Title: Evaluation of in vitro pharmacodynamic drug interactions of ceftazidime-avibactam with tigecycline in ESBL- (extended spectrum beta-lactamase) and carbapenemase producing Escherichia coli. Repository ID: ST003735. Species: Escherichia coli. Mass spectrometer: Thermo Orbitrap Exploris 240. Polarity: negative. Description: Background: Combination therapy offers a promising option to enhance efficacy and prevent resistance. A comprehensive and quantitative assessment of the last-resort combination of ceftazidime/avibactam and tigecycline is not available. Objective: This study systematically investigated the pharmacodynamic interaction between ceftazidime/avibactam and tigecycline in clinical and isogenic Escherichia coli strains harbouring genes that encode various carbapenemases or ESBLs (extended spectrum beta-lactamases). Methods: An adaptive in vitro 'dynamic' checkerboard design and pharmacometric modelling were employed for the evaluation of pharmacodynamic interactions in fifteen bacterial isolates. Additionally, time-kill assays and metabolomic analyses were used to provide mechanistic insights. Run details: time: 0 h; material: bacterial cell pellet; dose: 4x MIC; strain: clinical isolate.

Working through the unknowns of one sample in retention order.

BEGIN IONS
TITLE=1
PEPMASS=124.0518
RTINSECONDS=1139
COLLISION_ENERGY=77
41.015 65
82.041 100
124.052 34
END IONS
Likely formula C5H7N3O ([M-H]-, ion C5H6N3O-). A better scan would help confirm this. The spectrum may be mixed.
Assigned peaks: 124.052 C5H6N3O- precursor; 82.041 C3H4N3-

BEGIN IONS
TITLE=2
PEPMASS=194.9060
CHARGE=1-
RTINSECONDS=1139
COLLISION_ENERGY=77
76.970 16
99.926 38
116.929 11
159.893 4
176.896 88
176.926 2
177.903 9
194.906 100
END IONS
Reads as inorganic or metal-containing ion.

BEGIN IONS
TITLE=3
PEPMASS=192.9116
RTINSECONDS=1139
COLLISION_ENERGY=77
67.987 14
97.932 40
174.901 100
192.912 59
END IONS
Reads as inorganic or metal-containing ion. A better scan would help confirm this.

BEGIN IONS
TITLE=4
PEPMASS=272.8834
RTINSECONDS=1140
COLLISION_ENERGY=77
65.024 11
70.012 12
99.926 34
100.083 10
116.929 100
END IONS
Reads as inorganic or metal-containing ion. A better scan would help confirm this.

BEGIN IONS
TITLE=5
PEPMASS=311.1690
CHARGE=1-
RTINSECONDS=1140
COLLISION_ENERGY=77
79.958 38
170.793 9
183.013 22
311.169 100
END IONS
Likely formula C17H28O3S ([M-H]-, ion C17H27O3S-).
Assigned peaks: 311.169 C17H27O3S- precursor; 183.013 C8H7O3S-
Chance of each structure for C17H28O3S [M-H]-: 4-undecylbenzenesulfonic acid, CCCCCCCCCCCc1ccc(S(=O)(=O)O)cc1: 9%; 2-undecan-4-ylbenzenesulfonic acid, CCCCCCCC(CCC)c1ccccc1S(=O)(=O)O: 5%; 3-hexyl-2-pentylbenzenesulfonic acid, CCCCCCc1cccc(S(=O)(=O)O)c1CCCCC: 3%; 2-undecylbenzenesulfonic acid, CCCCCCCCCCCc1ccccc1S(=O)(=O)O: 3%; something else: 80%

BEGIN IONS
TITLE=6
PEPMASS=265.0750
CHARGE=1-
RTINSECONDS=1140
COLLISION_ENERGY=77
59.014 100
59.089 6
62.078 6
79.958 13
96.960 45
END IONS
The ion is C10H17O6S-. A better scan would help confirm this.
Assigned peaks: 96.960 HO4S-; 59.014 C2H3O2-

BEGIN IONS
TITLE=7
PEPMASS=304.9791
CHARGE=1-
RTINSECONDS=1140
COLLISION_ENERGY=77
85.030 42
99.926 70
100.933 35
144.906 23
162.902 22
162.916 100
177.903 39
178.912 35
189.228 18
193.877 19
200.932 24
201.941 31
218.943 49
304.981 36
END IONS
Reads as inorganic or metal-containing ion.

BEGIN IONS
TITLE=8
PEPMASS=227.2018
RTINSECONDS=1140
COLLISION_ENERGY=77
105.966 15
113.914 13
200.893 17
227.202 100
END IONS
The ion is C14H27O2-.

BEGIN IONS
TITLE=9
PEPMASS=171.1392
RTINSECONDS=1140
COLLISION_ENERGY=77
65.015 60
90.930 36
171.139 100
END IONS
The ion is C10H19O2-. A better scan would help confirm this. The spectrum may be mixed.

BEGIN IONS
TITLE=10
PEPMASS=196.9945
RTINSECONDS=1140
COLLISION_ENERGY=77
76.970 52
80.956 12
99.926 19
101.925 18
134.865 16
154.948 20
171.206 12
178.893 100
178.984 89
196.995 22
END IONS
Reads as inorganic or metal-containing ion. The spectrum may be mixed.

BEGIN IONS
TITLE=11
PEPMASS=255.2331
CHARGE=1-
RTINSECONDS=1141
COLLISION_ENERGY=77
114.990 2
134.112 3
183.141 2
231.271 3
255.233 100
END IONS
The ion is C16H31O2-.

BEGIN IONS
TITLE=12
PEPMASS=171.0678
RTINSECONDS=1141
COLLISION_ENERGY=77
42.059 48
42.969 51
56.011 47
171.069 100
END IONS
The ion is C9H7N4-. A better scan would help confirm this.

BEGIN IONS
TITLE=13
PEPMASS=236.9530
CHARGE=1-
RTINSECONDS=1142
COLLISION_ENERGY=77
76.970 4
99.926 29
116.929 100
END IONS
Reads as inorganic or metal-containing ion. A better scan would help confirm this.

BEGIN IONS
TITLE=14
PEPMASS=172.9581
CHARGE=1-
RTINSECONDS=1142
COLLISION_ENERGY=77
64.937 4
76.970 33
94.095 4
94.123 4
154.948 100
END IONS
Reads as inorganic or metal-containing ion.

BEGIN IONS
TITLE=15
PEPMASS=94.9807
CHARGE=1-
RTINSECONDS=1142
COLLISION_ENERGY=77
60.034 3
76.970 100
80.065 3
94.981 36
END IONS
Likely formula CH4O3S ([M-H]-, ion CH3O3S-). A better scan would help confirm this.
Assigned peaks: 94.981 CH3O3S- precursor; 76.970 CHO2S-
Chance of each structure for CH4O3S [M-H]-: Methanesulfonic acid, CS(=O)(=O)O: 29%; C=S(=O)(O)O: 4%; something else: 67%

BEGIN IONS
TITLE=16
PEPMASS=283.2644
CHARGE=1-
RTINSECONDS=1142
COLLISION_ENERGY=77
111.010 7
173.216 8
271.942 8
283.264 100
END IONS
The ion is C18H35O2-.

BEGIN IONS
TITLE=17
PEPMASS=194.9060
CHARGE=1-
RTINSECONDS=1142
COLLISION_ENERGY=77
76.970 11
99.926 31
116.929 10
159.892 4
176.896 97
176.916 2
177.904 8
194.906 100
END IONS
Reads as inorganic or metal-containing ion.

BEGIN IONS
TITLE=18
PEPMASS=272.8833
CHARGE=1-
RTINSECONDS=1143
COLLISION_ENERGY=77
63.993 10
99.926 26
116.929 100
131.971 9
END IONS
Reads as inorganic or metal-containing ion.

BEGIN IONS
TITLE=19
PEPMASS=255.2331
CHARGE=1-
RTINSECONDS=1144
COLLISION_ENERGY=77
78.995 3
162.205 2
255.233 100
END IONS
The ion is C16H31O2-. A better scan would help confirm this.

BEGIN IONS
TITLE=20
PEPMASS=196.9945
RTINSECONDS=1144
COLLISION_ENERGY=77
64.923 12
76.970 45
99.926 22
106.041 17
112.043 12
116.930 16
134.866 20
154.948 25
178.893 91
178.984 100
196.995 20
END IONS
Reads as inorganic or metal-containing ion. The spectrum may be mixed.

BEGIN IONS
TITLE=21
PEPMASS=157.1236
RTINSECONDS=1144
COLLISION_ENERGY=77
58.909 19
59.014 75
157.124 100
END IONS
Likely formula C9H18O2 ([M-H]-, ion C9H17O2-). A better scan would help confirm this. The spectrum may be mixed.
Assigned peaks: 157.124 C9H17O2- precursor; 59.014 C2H3O2-
Chance of each structure for C9H18O2 [M-H]-: 3,5,5-trimethyl-hexanoic acid, CC(CC(=O)O)CC(C)(C)C: 16%; something else: 84%

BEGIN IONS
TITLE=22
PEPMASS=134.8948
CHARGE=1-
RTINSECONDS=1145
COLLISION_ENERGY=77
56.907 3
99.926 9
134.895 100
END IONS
Reads as inorganic or metal-containing ion. A better scan would help confirm this.

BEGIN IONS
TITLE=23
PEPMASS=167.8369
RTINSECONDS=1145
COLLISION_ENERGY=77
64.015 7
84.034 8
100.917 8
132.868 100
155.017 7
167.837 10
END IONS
Reads as inorganic or metal-containing ion.

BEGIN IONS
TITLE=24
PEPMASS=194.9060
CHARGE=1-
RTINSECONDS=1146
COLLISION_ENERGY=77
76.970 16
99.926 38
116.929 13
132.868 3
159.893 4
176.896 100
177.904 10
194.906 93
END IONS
Reads as inorganic or metal-containing ion.

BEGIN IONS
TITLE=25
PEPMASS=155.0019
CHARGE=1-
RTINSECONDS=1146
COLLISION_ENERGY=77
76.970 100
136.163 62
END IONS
The ion is C3H7O5S-. A better scan would help confirm this.
Assigned peaks: 76.970 CHO2S-
Chance of each structure for C3H8O5S [M-H]-: methyl 2,2-dihydroxyethanesulfonate, COS(=O)(=O)CC(O)O: 9%; LLQ, O=S(=O)(O)CC(O)CO: 3%; something else: 88%
